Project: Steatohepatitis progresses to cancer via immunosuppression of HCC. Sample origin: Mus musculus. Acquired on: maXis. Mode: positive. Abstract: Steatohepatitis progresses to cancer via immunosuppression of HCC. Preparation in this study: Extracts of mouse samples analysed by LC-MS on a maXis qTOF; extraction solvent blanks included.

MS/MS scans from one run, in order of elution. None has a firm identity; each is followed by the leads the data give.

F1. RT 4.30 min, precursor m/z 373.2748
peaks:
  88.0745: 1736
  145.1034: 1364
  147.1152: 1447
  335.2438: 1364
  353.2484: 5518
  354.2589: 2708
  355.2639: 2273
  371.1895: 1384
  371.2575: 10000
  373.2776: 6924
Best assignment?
Ion formula C24H37O3+; adduct and structure open.

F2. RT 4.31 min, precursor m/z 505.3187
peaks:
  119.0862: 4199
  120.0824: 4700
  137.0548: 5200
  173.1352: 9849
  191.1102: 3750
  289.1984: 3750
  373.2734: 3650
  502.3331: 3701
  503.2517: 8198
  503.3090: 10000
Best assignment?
Low-mass fragments fit 119.0862 C9H11+.

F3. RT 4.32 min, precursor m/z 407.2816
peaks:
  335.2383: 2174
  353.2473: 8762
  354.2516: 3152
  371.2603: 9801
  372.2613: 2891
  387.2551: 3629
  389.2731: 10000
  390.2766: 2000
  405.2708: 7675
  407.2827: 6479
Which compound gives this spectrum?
Ion formula C24H39O5+; adduct and structure open.

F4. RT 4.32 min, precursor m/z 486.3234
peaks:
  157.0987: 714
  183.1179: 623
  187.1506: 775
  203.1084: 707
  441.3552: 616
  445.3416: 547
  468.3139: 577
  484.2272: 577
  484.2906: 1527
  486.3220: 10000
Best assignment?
Best ion formula, uncertain: C29H44NO5+.

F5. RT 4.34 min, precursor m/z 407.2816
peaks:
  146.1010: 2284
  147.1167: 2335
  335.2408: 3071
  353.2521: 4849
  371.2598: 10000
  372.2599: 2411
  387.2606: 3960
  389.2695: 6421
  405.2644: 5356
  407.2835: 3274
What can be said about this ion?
Likely formula C24H38O5 ([M+H]+, ion C24H39O5+).

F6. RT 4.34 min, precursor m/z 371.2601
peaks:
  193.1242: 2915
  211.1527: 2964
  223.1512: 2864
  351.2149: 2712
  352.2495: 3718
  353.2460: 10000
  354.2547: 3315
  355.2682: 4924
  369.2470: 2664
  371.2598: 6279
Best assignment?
Best ion formula, uncertain: C24H35O3+. Much of the strong signal is not assigned to this ion.

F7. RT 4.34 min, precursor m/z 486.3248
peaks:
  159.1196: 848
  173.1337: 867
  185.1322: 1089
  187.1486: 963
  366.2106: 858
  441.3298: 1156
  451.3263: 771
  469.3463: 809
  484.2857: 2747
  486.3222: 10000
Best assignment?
Best ion formula, uncertain: C29H44NO5+. This scan alone may not settle the call.

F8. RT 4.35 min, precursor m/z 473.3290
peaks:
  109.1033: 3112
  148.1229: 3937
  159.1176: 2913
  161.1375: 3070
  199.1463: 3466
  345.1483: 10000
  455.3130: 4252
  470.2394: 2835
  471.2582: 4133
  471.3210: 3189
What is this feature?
Ion formula C29H45O5+; adduct and structure open. This scan alone may not settle the call.

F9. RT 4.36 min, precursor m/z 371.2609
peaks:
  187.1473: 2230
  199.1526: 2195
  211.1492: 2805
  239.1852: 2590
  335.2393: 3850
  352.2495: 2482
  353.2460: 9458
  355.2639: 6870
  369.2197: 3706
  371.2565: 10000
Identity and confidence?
Mass differences fit 2 H2O to 335.2393.

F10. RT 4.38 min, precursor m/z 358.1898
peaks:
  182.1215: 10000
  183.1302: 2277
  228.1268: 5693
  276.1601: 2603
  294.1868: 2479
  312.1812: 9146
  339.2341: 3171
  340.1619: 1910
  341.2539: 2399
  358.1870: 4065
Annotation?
Not annotated.

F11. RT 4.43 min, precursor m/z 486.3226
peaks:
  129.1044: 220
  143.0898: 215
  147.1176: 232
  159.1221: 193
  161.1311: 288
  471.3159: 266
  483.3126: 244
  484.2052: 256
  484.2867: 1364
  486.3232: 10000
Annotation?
Best ion formula, uncertain: C29H44NO5+. This scan alone may not settle the call.

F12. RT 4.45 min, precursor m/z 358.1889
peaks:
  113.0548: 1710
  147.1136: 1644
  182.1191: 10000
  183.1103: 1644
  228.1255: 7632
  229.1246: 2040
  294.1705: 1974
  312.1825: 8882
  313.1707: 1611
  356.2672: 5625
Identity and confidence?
Mass differences fit CH2O2 to 312.1825.

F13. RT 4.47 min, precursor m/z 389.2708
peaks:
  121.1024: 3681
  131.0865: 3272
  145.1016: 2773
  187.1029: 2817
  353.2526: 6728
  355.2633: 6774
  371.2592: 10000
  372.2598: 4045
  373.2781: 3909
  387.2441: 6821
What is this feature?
Mass differences fit H2O to 371.2592. Low-mass fragments fit 145.1016 C11H13+, 131.0865 C10H11+, 121.1024 C9H13+.

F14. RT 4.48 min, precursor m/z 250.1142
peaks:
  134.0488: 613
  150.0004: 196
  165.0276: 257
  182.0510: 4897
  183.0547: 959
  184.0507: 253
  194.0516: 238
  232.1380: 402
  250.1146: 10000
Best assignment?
Tentatively N-(3-methylbut-2-enyl)-2-methylsulfanyl-7H-purin-6-amine, CSc1nc(NCC=C(C)C)c2[nH]cnc2n1 (C11H15N5S, [M+H]+). This scan alone may not settle the call. (p = 0.51).
Possible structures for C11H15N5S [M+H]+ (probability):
N-(3-methylbut-2-enyl)-2-methylsulfanyl-7H-purin-6-amine, CSc1nc(NCC=C(C)C)c2[nH]cnc2n1 0.51
none of these 0.49
Assigned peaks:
250.1146 C11H16N5S+ precursor
182.0510 C6H8N5S+ loss of C5H8

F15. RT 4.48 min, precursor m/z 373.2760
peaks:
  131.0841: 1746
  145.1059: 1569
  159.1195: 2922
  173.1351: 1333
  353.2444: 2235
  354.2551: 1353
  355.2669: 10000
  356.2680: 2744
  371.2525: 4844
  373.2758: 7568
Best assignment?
Mass differences fit H2O to 355.2669.
